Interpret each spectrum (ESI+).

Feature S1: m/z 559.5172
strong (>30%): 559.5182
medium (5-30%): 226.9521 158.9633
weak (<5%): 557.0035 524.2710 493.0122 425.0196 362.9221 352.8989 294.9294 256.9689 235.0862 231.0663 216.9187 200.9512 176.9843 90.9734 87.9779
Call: Best ion formula, uncertain: C34H68N2NaO2+. This ion alone may not settle the call. tR 620 s.

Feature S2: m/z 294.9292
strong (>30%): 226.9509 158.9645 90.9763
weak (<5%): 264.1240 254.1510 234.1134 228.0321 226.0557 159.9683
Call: Likely inorganic or metal-containing ion. Estimated probability 0.80. tR 617 s.

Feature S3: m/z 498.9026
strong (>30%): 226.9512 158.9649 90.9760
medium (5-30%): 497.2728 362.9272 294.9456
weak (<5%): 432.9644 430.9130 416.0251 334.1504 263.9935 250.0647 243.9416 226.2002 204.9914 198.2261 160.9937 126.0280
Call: Likely inorganic or metal-containing ion. Estimated probability 0.80. tR 622 s.

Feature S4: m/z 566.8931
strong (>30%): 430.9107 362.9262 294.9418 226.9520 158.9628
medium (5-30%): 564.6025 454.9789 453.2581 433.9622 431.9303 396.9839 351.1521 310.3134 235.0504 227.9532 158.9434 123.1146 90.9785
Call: Likely inorganic or metal-containing ion. Estimated probability 0.80. tR 630 s.

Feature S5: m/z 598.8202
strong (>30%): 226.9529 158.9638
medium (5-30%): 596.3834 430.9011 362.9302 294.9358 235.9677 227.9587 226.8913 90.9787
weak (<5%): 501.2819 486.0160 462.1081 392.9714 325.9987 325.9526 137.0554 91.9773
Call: Likely inorganic or metal-containing ion. Estimated probability 0.65. tR 619 s.

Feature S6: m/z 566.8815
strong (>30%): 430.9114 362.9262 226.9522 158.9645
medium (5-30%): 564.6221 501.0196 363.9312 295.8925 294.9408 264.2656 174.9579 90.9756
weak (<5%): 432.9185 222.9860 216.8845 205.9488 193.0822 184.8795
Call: Likely inorganic or metal-containing ion. Estimated probability 0.80. tR 630 s.

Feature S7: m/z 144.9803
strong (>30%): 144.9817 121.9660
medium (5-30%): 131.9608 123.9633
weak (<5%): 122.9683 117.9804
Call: Likely inorganic or metal-containing ion. Estimated probability 0.80. tR 617 s.

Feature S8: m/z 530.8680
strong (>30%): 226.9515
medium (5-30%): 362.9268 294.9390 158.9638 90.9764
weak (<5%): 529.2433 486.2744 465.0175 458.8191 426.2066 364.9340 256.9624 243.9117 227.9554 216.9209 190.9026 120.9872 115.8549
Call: Likely inorganic or metal-containing ion. Estimated probability 0.65. tR 612 s.

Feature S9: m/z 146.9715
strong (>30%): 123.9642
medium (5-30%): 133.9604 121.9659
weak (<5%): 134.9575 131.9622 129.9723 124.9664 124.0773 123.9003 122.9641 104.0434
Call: Likely inorganic or metal-containing ion. Estimated probability 0.80. tR 624 s.

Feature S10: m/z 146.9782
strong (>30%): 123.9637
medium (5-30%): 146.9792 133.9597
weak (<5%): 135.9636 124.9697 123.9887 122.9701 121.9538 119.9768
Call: Likely inorganic or metal-containing ion. Estimated probability 0.80. tR 613 s.

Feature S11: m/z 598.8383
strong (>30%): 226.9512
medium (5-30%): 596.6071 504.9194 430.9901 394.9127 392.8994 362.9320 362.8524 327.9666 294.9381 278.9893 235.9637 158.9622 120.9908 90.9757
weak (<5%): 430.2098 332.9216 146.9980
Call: Likely inorganic or metal-containing ion. Estimated probability 0.65. tR 626 s.

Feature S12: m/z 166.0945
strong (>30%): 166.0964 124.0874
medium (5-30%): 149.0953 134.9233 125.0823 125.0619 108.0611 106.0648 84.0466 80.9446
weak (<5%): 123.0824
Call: Low-mass fragments fit 125.0823 C5H9N4+. Formula: undetermined. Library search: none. tR 625 s.

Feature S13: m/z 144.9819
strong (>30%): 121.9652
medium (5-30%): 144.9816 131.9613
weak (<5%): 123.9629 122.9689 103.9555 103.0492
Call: Likely inorganic or metal-containing ion. Estimated probability 0.80. tR 621 s.

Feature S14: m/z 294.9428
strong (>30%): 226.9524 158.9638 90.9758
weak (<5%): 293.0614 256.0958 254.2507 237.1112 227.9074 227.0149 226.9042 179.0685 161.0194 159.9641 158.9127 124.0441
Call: Likely inorganic or metal-containing ion. Estimated probability 0.80. tR 615 s.

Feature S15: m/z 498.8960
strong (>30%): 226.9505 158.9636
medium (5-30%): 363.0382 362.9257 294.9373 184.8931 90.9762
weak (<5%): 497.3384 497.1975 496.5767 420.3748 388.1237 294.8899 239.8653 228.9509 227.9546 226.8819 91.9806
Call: Likely inorganic or metal-containing ion. Estimated probability 0.80. tR 630 s.

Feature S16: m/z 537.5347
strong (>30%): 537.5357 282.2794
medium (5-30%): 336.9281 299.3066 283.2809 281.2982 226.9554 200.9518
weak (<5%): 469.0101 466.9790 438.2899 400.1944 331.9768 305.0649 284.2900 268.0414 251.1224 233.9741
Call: Ion C34H69N2O2+, likely [M+H]+ of C34H68N2O2; structure open. This scan alone may not settle the call. Estimated probability 0.78. tR 622 s.
Ranked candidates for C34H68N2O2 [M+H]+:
  N-[2-(hexadecanoylamino)ethyl]hexadecanamide, CCCCCCCCCCCCCCCC(=O)NCCNC(=O)CCCCCCCCCCCCCCC 0.17
  2-hexyl-N-[2-(2-hexyldecanoylamino)ethyl]decanamide, CCCCCCCCC(CCCCCC)C(=O)NCCNC(=O)C(CCCCCC)CCCCCCCC 0.03
  none of these 0.80
Assigned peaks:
  537.5357 C34H69N2O2+ (precursor)
  299.3066 C18H39N2O+
  282.2794 C18H36NO+

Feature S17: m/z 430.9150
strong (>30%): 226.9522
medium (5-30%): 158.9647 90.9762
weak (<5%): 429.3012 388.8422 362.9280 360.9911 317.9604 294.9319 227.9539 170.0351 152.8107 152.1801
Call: Likely inorganic or metal-containing ion. Estimated probability 0.80. tR 629 s.

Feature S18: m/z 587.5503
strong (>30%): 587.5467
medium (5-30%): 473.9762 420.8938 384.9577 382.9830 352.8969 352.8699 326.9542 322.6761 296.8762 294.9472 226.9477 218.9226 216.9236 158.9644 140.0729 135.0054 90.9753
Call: Likely inorganic or metal-containing ion. Estimated probability 0.65. tR 613 s.

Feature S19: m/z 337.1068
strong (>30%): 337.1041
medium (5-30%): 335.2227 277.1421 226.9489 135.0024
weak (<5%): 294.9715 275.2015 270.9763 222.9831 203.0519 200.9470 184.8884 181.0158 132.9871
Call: Best ion formula, uncertain: C18H18NaO5+. This scan alone may not settle the call. tR 628 s.

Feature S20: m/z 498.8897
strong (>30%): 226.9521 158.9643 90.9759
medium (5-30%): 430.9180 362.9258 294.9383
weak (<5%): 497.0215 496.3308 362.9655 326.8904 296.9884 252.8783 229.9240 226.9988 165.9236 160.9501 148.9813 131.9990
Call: Likely inorganic or metal-containing ion. Estimated probability 0.80. tR 627 s.

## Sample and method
Organism: Homo sapiens
Instrument: impact
Sample metadata: time: day 6; method: C18 reverse phase, ESI positive, Maxis Impact HD; clinical group: healthy; material: feces; extract: ethanol-water (9:1)
Project: Malawi Legume Study
